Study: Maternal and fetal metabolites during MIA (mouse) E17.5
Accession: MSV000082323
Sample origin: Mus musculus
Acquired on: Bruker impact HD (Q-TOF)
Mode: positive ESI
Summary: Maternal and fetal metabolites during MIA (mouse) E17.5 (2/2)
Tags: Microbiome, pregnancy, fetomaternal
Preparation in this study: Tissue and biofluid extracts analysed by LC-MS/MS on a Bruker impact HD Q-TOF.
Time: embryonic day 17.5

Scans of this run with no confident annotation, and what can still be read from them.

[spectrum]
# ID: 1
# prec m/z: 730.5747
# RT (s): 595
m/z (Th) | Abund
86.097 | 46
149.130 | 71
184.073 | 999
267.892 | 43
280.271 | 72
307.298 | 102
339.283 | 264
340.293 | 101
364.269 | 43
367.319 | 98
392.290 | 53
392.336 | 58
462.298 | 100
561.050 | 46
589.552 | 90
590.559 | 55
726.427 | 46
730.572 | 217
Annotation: Ion formula probably C41H81NO7P+. Likely class: Glycerophospholipids. Estimated probability 0.83.
Peak formulas, by exact mass: 86.097 = C5H12N+; 184.073 = C5H15NO4P+; 307.298 = C21H39O+; 367.319 = C23H43O3+; 392.290 = C20H43NO4P+; 462.298 = C23H45NO6P+; 589.552 = C39H73O3+; 590.559 = C35H77NO3P+; 730.572 = C41H81NO7P+ (precursor)

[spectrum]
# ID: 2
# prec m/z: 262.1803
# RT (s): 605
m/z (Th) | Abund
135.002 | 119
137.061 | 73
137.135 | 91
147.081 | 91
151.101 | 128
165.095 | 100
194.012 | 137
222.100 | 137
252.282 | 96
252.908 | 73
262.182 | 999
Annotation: Ion formula probably C16H24NO2+.

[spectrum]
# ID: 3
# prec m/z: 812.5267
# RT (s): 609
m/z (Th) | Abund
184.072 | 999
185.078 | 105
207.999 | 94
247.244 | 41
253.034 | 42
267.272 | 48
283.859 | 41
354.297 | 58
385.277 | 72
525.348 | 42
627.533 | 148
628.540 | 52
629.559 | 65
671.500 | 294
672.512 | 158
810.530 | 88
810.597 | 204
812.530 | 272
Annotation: Ion formula probably C47H75NO8P+. Likely class: Glycerophospholipids. Estimated probability 0.58.
Peak formulas, by exact mass: 184.072 = C5H15NO4P+; 247.244 = C18H31+; 525.348 = C33H50O3P+; 627.533 = C41H71O4+; 672.512 = C41H71NO4P+; 812.530 = C47H75NO8P+ (precursor)

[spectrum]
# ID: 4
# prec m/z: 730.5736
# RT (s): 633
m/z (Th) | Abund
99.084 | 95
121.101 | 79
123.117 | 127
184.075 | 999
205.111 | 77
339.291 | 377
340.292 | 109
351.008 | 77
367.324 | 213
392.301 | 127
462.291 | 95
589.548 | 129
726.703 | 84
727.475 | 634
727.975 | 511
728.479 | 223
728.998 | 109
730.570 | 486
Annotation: Ion formula probably C41H81NO7P+. Likely class: Glycerophospholipids. Estimated probability 0.79.
Peak formulas, by exact mass: 121.101 = C9H13+; 123.117 = C9H15+; 184.075 = C12H10NO+; 339.291 = C21H39O3+; 730.570 = C41H81NO7P+ (precursor)

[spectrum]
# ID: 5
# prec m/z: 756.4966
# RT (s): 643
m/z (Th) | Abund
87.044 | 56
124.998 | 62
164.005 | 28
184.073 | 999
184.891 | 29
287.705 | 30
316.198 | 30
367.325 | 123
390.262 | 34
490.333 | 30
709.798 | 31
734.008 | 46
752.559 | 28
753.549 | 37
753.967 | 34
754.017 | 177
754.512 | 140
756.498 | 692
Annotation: Tentatively the lipid LPC 36:10 (C44H70NO7P, [M+H]+). Estimated probability 0.65.
Peak formulas, by exact mass: 87.044 = C4H7O2+; 184.073 = C5H15NO4P+; 756.498 = C44H71NO7P+ (precursor)

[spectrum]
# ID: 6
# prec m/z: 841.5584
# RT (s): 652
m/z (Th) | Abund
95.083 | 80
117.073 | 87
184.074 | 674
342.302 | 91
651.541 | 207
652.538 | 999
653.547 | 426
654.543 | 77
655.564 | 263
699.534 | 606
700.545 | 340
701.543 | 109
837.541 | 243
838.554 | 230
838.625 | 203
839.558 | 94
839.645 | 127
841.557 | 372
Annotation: Ion formula probably C49H79NO8P+. What was isolated is the M+1 isotope of that ion. Estimated probability 0.56.

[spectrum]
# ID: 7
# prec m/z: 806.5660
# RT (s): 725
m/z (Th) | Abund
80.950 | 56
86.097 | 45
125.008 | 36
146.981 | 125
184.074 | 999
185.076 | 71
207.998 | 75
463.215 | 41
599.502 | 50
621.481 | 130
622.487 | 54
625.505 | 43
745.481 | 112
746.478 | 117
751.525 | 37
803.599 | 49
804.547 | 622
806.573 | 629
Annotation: C46H81NO8P+; most likely C46H80NO8P as [M+H]+. No structure assigned. Likely class: Glycerophospholipids. Estimated probability 0.90.
Peak formulas, by exact mass: 86.097 = C5H12N+; 599.502 = C39H67O4+; 621.481 = C34H70O7P+; 806.573 = C46H81NO8P+ (precursor)

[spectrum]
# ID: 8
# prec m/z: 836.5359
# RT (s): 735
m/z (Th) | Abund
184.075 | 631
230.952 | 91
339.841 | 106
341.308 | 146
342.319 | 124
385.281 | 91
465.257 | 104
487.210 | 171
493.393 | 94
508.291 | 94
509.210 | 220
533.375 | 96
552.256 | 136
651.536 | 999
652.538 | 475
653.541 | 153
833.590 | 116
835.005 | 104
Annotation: Likely the lipid PS 40:6 (C46H78NO10P, [M+H]+). This scan alone may not settle the call. Estimated probability 0.82.
Peak formulas, by exact mass: 184.075 = C12H10NO+; 230.952 = C3H4O10P+; 487.210 = C23H36O9P+; 533.375 = C32H54O4P+

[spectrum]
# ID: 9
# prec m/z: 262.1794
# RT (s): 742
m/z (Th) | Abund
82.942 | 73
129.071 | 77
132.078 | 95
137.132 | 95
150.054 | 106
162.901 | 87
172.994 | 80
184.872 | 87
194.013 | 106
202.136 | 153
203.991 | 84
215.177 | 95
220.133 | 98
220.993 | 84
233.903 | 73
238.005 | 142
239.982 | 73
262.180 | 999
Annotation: Ion formula probably C16H24NO2+. This scan alone may not settle the call.

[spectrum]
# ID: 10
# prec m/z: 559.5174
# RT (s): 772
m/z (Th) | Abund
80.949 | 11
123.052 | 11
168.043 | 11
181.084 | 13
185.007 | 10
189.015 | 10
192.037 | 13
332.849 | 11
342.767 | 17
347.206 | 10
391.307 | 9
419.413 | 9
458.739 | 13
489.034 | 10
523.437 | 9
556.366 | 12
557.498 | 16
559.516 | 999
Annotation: Ion formula C34H68N2NaO2+; adduct and structure open. This ion alone may not settle the call.

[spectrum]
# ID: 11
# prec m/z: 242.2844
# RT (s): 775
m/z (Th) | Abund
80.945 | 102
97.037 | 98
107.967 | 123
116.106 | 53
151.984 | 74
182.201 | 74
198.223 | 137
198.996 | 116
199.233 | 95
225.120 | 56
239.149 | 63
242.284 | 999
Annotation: Ion formula C16H36N+; adduct and structure open.

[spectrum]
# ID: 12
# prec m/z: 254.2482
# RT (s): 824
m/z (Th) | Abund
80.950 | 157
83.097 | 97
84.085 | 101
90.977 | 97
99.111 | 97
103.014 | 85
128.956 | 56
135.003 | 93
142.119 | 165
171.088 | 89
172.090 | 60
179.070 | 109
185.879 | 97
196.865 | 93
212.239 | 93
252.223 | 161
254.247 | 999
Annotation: Ion formula probably C16H32NO+. This scan alone may not settle the call.

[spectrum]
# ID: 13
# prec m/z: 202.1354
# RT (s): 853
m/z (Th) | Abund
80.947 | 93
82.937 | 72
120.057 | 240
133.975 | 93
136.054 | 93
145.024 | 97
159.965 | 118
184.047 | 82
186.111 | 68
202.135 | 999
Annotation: Ion formula C11H21ClN+; adduct and structure open. This scan alone may not settle the call.

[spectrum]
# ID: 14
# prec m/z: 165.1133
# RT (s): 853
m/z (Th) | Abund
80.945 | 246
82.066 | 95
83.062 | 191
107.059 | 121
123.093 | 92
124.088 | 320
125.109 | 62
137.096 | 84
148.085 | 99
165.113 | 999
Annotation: Ion formula probably C8H13N4+. Estimated probability 0.85.
Peak formulas, by exact mass: 82.066 = C5H8N+ (C3H5N3 lost); 83.062 = C4H7N2+ (C4H6N2 lost); 123.093 = C7H11N2+ (CH2N2 lost); 124.088 = C6H10N3+ (C2H3N lost); 165.113 = C8H13N4+ (precursor)

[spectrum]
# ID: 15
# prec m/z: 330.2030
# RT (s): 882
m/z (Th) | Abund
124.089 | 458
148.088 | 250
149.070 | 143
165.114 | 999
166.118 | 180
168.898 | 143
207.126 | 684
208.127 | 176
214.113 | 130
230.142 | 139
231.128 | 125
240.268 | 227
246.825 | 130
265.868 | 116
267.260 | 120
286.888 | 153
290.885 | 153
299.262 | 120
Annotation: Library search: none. Formula candidates: C15H28N3O5+, score 0.08.
